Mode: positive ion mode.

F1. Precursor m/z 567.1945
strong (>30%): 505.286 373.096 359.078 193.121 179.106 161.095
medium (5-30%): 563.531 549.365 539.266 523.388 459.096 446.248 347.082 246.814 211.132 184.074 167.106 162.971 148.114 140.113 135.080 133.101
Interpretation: Low-mass fragments fit 167.106 C10H15O2+, 161.095 C11H13O+, 135.080 C9H11O+, 133.101 C10H13+. No confident formula. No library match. RT 7.4 min.

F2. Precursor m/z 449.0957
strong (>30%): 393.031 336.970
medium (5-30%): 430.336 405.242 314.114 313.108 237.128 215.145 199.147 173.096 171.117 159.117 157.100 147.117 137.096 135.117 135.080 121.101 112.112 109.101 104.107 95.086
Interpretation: Neutral losses: C4H8 to 393.031. Low-mass fragments fit 159.117 C12H15+, 157.100 C12H13+, 147.117 C11H15+, 135.117 C10H15+, 135.080 C9H11O+, 112.112 C7H14N+. No confident formula. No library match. RT 9.0 min.

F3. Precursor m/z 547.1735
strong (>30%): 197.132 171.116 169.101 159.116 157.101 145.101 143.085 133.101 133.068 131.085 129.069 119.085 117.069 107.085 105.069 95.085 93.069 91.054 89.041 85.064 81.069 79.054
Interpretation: Low-mass fragments fit 171.116 C13H15+, 169.101 C13H13+, 159.116 C12H15+, 157.101 C12H13+, 145.101 C11H13+, 143.085 C11H11+, 133.101 C10H13+, 131.085 C10H11+, 129.069 C10H9+, 119.085 C9H11+, 117.069 C9H9+, 107.085 C8H11+, 105.069 C8H9+, 95.085 C7H11+, 93.069 C7H9+, 91.054 C7H7+, 85.064 C5H9O+, 81.069 C6H9+, 79.054 C6H7+. Possible markers: 91.054 (benzyl or tropylium). Candidate ion formulas, none certain: C34H27O7+ (score 0.10, explains 90%); C26H31N2O9S+ (score 0.08, explains 100%). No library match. RT 8.7 min.

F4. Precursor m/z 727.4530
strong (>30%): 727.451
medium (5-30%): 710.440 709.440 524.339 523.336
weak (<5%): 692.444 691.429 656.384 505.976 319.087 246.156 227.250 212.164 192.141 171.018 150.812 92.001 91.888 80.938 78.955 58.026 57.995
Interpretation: Neutral losses: H2O to 709.440, 2 H2O to 691.429. No confident formula. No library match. RT 7.4 min.

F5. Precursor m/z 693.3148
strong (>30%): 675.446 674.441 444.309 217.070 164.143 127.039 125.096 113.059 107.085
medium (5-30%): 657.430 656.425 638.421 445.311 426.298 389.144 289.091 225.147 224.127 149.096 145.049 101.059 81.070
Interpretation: Low-mass fragments fit 164.143 C11H18N+, 149.096 C10H13O+, 127.039 C6H7O3+, 125.096 C8H13O+, 113.059 C6H9O2+, 107.085 C8H11+, 101.059 C5H9O2+, 81.070 C6H9+. No confident formula. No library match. RT 6.2 min.

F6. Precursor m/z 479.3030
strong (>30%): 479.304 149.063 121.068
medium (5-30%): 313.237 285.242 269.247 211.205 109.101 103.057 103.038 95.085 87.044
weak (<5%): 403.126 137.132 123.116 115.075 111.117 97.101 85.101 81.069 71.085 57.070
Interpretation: Candidate ion formulas, none certain: C24H47O7S+ (score 0.79, explains 100%). Top candidate: [M+H]+ of C24H46O7S. If C24H47O7S+: fragment formulas: 313.237 C18H33O4+, 285.242 C17H33O3+, 269.247 C17H33O2+, 211.205 C14H27O+, 149.063 C6H13O2S+, 123.116 C9H15+, 121.068 C5H13OS+, 109.101 C8H13+, 103.057 C5H11S+, 103.038 C4H7O3+, 95.085 C7H11+, 87.044 C4H7O2+, 85.101 C6H13+, 81.069 C6H9+, 71.085 C5H11+. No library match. RT 8.8 min.

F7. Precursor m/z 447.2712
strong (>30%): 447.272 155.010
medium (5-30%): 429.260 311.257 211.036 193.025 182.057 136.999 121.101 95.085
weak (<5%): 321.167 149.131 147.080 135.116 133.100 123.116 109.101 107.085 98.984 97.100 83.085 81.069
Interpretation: Neutral losses: H2O to 429.260. Low-mass fragments fit 135.116 C10H15+, 123.116 C9H15+, 121.101 C9H13+, 109.101 C8H13+, 107.085 C8H11+, 97.100 C7H13+, 95.085 C7H11+, 83.085 C6H11+, 81.069 C6H9+. Candidate ion formulas, none certain: C24H40NaO6+ (score 0.48, explains 87%). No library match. RT 9.4 min.

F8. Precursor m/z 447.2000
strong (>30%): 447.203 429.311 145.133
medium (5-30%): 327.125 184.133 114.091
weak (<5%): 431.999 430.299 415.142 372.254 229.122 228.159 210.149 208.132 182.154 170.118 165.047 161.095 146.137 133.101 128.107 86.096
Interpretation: Low-mass fragments fit 145.133 C7H17N2O+, 114.091 C6H12NO+. No confident formula. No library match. RT 6.3 min.

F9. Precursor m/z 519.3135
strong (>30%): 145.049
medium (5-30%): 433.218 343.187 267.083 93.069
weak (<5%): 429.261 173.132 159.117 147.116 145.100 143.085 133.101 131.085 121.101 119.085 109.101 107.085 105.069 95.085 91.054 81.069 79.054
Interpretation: Low-mass fragments fit 145.049 C6H9O4+, 93.069 C7H9+. Candidate ion formulas, none certain: C30H47O5S+ (score 0.25, explains 81%). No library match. RT 9.1 min.

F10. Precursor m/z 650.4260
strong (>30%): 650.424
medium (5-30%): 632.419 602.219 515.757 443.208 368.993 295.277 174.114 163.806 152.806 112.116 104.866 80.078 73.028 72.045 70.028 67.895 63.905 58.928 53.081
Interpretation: Ion formula probably C36H60NO9+. This ion alone may not settle the call. RT 7.5 min.

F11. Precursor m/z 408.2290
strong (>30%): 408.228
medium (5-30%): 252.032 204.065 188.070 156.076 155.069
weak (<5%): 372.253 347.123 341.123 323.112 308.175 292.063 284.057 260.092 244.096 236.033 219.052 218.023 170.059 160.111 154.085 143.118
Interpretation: Low-mass fragments fit 160.111 C11H14N+, 156.076 C6H10N3O2+, 154.085 C8H12NO2+, 143.118 C7H15N2O+. No confident formula. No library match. RT 6.3 min.

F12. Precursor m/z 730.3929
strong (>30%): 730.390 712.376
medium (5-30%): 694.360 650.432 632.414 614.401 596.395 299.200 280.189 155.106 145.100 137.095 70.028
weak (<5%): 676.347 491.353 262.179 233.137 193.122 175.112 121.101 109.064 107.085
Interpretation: Neutral losses: H3PO4 to 632.414. Low-mass fragments fit 145.100 C11H13+, 121.101 C9H13+, 107.085 C8H11+, 70.028 C3H4NO+. No confident formula. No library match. RT 6.6 min.

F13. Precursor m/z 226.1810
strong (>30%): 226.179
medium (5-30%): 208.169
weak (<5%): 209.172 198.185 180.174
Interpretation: Likely formula C13H23NO2 ([M+H]+, ion C13H24NO2+). (p = 0.82). RT 6.7 min.
Fragment ions: 226.179 precursor | 208.169 C13H22NO+ loss of H2O | 180.174 C12H22N+ loss of CH2O2

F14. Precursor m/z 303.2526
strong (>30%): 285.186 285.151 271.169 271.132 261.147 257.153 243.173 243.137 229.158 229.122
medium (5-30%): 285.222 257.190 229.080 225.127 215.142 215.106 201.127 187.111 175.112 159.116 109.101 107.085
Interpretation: Ion formula C17H35O4+; adduct and structure open. This ion alone may not settle the call. RT 9.2 min.

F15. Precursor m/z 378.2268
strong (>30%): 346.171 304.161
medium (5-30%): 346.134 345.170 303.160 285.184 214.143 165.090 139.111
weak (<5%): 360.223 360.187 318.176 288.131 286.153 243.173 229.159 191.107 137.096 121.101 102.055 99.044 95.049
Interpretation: Ion formula C21H32NO5+; adduct and structure open. This scan alone may not settle the call. Some main peaks are unassigned, so the spectrum may be mixed. RT 7.4 min.

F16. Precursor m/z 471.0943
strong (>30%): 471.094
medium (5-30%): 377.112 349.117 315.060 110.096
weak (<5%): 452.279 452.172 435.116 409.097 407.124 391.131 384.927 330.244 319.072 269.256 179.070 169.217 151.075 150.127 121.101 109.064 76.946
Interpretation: Low-mass fragments fit 150.127 C10H16N+, 110.096 C7H12N+. No confident formula. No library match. RT 6.9 min.

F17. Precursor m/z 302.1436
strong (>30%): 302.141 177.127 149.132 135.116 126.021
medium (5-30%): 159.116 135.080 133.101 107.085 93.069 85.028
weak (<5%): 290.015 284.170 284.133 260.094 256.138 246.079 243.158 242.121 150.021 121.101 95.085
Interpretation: Low-mass fragments fit 149.132 C11H17+, 107.085 C8H11+, 93.069 C7H9+, 85.028 C4H5O2+. No confident formula. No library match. RT 6.4 min.

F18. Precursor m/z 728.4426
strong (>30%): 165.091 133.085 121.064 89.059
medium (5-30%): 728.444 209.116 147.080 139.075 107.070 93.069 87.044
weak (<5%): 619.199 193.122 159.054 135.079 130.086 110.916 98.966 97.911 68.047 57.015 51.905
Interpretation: [M+NH4]+ of C34H62O15; best candidate, uncertain: OCCOCCOCCOCCOCCOCCOCCOCCOCCOCCOCCOCCOCCOCCOc1ccccc1. Class: Phenol ethers. (p = 0.62). RT 6.7 min.
Fragment ions: 728.444 precursor | 209.116 C12H17O3+ | 165.091 C10H13O2+ | 147.080 C10H11O+ | 139.075 C8H11O2+ | 133.085 C6H13O3+ | 121.064 C8H9O+ | 107.070 C4H11O3+ | 93.069 C7H9+ | 89.059 C4H9O2+ | 87.044 C4H7O2+
Candidates for C34H62O15 [M+NH4]+, with the chance of each: OCCOCCOCCOCCOCCOCCOCCOCCOCCOCCOCCOCCOCCOCCOc1ccccc1: 0.62 | something else: 0.38

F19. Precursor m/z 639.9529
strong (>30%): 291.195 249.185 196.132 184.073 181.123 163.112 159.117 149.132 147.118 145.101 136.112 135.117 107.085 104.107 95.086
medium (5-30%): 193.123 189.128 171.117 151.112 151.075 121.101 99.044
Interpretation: Low-mass fragments fit 149.132 C11H17+, 135.117 C10H15+, 121.101 C9H13+, 107.085 C8H11+, 104.107 C5H14NO+, 99.044 C5H7O2+, 95.086 C7H11+. Possible markers: 104.107 (choline). No confident formula. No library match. RT 7.6 min.

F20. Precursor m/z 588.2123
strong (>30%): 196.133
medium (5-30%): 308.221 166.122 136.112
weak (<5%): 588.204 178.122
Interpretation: Candidate ion formulas, none certain: C22H38NO17+ (score 0.77, explains 91%). If C22H38NO17+: main product ions: 308.221 C18H30NO3+, 196.133 C11H18NO2+, 166.122 C10H16NO+, 136.112 C9H14N+. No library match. RT 6.7 min.

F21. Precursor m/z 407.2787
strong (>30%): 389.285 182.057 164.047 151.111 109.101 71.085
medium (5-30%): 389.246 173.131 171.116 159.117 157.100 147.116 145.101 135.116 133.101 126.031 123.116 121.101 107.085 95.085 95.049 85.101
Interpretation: Likely formula C24H38O5 ([M+H]+, ion C24H39O5+). (p = 0.86). RT 9.4 min.
Fragment ions: 182.057 C9H10O4+• | 173.131 C13H17+ | 171.116 C13H15+ | 164.047 C9H8O3+• | 159.117 C12H15+ | 157.100 C12H13+ | 151.111 C10H15O+ | 147.116 C11H15+ | 145.101 C11H13+ | 135.116 C10H15+ | 133.101 C10H13+ | 126.031 C6H6O3+• | 123.116 C9H15+ | 121.101 C9H13+ | 109.101 C8H13+ | 107.085 C8H11+ | 95.085 C7H11+ | 95.049 C6H7O+ | 85.101 C6H13+ | 71.085 C5H11+

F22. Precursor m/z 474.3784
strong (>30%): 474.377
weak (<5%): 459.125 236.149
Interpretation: Ion formula probably C26H52NO6+. This scan alone may not settle the call. (p = 0.86). RT 9.4 min.
Fragment ions: 474.377 precursor | 236.149 C10H22NO5+

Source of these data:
Source given for the study: environmental samples
Mass spectrometer: LTQ Orbitrap Elite
Study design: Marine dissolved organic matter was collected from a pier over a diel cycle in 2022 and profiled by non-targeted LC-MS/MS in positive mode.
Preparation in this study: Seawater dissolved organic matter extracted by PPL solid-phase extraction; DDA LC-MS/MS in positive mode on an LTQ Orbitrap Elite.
Material: seawater dissolved organic matter
Method: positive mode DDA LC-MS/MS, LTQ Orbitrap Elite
Extract: PPL solid-phase extraction
Setting: coastal pier, diel sampling
Project: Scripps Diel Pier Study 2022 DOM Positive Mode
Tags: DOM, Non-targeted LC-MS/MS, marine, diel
